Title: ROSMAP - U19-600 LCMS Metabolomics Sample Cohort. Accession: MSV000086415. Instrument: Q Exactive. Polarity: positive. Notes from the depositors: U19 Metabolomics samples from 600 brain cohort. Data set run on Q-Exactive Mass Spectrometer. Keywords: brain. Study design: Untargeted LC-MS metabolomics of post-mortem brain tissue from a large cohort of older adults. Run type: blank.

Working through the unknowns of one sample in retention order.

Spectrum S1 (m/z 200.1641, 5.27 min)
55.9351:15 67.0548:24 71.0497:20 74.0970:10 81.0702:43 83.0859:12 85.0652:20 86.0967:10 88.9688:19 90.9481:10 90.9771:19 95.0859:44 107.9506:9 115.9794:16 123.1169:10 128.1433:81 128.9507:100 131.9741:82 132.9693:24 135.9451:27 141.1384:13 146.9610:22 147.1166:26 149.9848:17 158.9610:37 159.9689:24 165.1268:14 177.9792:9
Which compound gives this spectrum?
Tentative composition C11H22NO2+. Some main peaks are unassigned, so the spectrum may be mixed.

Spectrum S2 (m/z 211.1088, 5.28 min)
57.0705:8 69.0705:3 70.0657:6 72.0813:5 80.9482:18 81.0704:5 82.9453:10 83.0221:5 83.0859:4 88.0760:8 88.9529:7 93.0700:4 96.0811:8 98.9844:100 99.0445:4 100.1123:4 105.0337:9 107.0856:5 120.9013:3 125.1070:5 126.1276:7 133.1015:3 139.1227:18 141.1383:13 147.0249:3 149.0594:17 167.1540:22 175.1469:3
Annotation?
Tentative composition C8H20O4P+. Estimated probability 0.54.
Candidates for C8H19O4P [M+H]+, with the chance of each: Di-n-butyl phosphate, CCCCOP(=O)(O)OCCCC 23%; none of these 77%
Fragment ions: 107.0856 C8H11+; 98.9844 H4O4P+; 83.0859 C6H11+; 81.0704 C6H9+; 57.0705 C4H9+

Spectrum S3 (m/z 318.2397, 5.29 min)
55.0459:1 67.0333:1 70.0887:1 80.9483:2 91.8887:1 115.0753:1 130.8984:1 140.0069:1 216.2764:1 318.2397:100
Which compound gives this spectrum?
Ion formula C18H33NNaO2+; adduct and structure open. Another ion of the same compound would help confirm this.
